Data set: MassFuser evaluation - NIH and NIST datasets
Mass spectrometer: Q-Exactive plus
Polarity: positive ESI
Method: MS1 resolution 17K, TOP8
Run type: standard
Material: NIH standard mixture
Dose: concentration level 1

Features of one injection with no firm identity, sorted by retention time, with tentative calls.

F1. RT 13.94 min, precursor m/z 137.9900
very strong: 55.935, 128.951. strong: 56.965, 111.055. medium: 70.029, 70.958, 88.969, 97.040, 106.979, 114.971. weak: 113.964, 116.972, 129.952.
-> Reads as inorganic or metal-containing ion. (p = 0.80)

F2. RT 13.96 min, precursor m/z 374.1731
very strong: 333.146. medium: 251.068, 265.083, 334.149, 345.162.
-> Best ion formula, uncertain: C22H25NNaO3+. Another ion of the same compound would help confirm this. (p = 0.81).
Assigned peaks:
  m/z 251.068 C14H12NaO3+
  m/z 265.083 C15H14NaO3+
  m/z 333.146 C20H22NaO3+

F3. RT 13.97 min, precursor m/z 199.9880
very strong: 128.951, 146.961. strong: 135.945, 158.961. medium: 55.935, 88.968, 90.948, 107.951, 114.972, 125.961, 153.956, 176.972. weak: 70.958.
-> Reads as inorganic or metal-containing ion. (p = 0.80)

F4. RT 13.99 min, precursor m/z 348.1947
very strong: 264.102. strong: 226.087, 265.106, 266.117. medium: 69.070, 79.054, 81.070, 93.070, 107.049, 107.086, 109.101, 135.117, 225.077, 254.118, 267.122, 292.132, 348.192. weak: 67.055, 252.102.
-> Tentatively Mahanine, CC(C)=CCCC1(C)C=Cc2c(c(C)cc3c2[nH]c2cc(O)ccc23)O1 or a related isomer (C23H25NO2, [M+H]+). Likely class: Indoles and derivatives. (p = 0.67).
Assigned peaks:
  m/z 67.055 C5H7+
  m/z 69.070 C5H9+
  m/z 79.054 C6H7+
  m/z 81.070 C6H9+
  m/z 93.070 C7H9+
  m/z 107.049 C7H7O+
  m/z 107.086 C8H11+
  m/z 109.101 C8H13+
  m/z 135.117 C10H15+
  m/z 226.087 C14H12NO2+
  m/z 252.102 C16H14NO2+
  m/z 254.118 C16H16NO2+
  m/z 264.102 C17H14NO2+
  m/z 266.117 C17H16NO2+
  m/z 292.132 C19H18NO2+
  m/z 348.192 C23H26NO2+ precursor
Structure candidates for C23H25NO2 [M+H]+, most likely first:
  0.16 Mahanine, CC(C)=CCCC1(C)C=Cc2c(c(C)cc3c2[nH]c2cc(O)ccc23)O1
  0.06 Pyrafoline D, CC(C)=CCCC1(C)C=Cc2c(ccc3c2[nH]c2cc(O)c(C)cc23)O1
  0.78 not listed

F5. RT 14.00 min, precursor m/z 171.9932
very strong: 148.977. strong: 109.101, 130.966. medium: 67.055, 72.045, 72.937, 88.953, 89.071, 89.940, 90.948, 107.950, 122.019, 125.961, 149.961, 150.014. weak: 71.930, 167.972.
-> Reads as inorganic or metal-containing ion. (p = 0.80)

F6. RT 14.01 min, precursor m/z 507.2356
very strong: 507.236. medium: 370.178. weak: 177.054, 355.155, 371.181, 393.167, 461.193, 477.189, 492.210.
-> Best ion formula, uncertain: C28H36NaO7+. (p = 0.64).
Assigned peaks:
  m/z 177.054 C10H9O3+
  m/z 355.155 C21H23O5+
  m/z 370.178 C22H26O5+•
  m/z 393.167 C22H26NaO5+
  m/z 461.193 C26H30NaO6+
  m/z 477.189 C26H30NaO7+
  m/z 492.210 C27H33NaO7+•
  m/z 507.236 C28H36NaO7+ precursor
Structure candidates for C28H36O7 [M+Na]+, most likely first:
  0.21 Negsehisandrin G, CC=C(C)C(=O)Oc1c(OC)c(OC)cc2c1-c1c(cc(OC)c(OC)c1OC)CC(C)C(C)C2
  0.03 CC=C(C=O)COc1c(OC)c(OC)cc2c1-c1c(cc(OC)c(OC)c1OC)CC(C)C(C)C2 (in silico)
  0.76 not listed

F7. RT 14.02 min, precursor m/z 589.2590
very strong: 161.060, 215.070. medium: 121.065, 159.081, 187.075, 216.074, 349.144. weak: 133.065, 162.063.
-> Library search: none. Ranked ion formulas (unconfirmed): C38H37O6+, score 0.54; C26H41N2O13+, score 0.12. Top candidate: [M+H]+ of C38H36O6. Under C38H37O6+: fragments: 349.144 C22H21O4+, 215.070 C13H11O3+, 187.075 C12H11O2+, 161.060 C10H9O2+, 159.081 C11H11O+, 133.065 C9H9O+, 121.065 C8H9O+.

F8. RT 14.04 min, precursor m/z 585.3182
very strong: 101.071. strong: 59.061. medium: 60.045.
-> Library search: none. Ranked ion formulas (unconfirmed): C32H45N2O8+, score 0.11. Small ions: 101.071 C4H9N2O+, 60.045 C2H6NO+, 59.061 C2H7N2+.

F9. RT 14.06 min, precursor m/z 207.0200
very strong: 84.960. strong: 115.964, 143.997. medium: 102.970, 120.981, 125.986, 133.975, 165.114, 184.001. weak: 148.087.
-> Likely calcium adduct ion: CaC8H9NO3+. (p = 0.66)

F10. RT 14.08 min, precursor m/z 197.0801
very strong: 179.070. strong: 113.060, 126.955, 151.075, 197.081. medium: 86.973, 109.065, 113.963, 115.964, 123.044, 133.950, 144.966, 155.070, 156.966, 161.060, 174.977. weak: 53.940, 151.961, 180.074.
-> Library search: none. No confident formula. Precursor loses H2O to 179.070, 2 H2O to 161.060, CH2O2 to 151.075. Small ions: 123.044 C7H7O2+, 113.060 C6H9O2+, 109.065 C7H9O+.

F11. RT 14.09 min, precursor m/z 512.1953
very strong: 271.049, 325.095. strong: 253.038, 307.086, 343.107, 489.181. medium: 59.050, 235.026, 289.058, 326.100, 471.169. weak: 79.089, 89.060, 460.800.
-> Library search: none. Ranked ion formulas (unconfirmed): C24H34NO9S+, score 0.50. Small ions: 59.050 C3H7O+.

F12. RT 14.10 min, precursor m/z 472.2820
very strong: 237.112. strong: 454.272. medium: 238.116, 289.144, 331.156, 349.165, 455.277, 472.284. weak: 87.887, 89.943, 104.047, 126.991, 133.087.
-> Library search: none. Ranked ion formulas (unconfirmed): C26H38N3O5+, score 0.10. Precursor loses H2O to 454.272.

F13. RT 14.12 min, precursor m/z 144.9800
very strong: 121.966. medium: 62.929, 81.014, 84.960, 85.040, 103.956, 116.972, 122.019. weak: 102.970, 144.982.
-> Reads as inorganic or metal-containing ion. (p = 0.80)

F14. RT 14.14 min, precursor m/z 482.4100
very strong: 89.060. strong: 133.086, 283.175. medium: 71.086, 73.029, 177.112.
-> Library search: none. No confident formula. Small ions: 133.086 C6H13O3+, 89.060 C4H9O2+, 73.029 C3H5O2+, 71.086 C5H11+. Commonly read as 133.086 (polyethylene glycol unit), 89.060 (polyethylene glycol unit), though other structures fit.

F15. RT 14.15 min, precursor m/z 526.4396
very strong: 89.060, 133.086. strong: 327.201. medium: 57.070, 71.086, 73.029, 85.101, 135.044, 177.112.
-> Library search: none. No confident formula. Small ions: 133.086 C6H13O3+, 89.060 C4H9O2+, 85.101 C6H13+, 73.029 C3H5O2+, 71.086 C5H11+, 57.070 C4H9+. Commonly read as 133.086 (polyethylene glycol unit), 89.060 (polyethylene glycol unit), though other structures fit.

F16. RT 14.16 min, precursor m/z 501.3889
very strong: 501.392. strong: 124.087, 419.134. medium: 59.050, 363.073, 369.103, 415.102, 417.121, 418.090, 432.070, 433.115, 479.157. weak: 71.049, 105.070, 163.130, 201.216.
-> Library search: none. No confident formula. Small ions: 124.087 C6H10N3+, 105.070 C8H9+, 71.049 C4H7O+, 59.050 C3H7O+.

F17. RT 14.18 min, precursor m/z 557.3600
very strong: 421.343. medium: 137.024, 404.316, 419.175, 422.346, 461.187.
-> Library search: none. Ranked ion formulas (unconfirmed): C32H49N2O6+, score 0.10.

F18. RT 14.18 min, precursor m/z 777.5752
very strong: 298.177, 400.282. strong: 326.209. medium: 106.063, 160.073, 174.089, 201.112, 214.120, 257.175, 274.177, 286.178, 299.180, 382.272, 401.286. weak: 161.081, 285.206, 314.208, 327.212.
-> Tentatively the lipid FA 18:3;O2 amide of piperidine (C23H39NO3, [2M+Na]+). Another ion of the same compound would help confirm this. (p = 0.54).
Assigned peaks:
  m/z 106.063 C5H9NNa+
  m/z 160.073 C8H11NNaO+
  m/z 161.081 C7H13O4+
  m/z 174.089 C9H13NNaO+
  m/z 201.112 C10H17O4+
  m/z 214.120 C12H17NNaO+
  m/z 257.175 C14H25O4+
  m/z 274.177 C15H25NNaO2+
  m/z 285.206 C16H29O4+
  m/z 286.178 C16H25NNaO2+
  m/z 298.177 C17H25NNaO2+
  m/z 314.208 C18H29NNaO2+
  m/z 326.209 C19H29NNaO2+
  m/z 382.272 C23H37NNaO2+
  m/z 400.282 C23H39NNaO3+

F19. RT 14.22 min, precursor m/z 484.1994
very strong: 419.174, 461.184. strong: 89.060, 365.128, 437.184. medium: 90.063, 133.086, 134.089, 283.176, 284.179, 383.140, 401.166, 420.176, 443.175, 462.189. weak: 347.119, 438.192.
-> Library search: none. No confident formula. Small ions: 133.086 C6H13O3+, 89.060 C4H9O2+. Commonly read as 133.086 (polyethylene glycol unit), 89.060 (polyethylene glycol unit), though other structures fit.
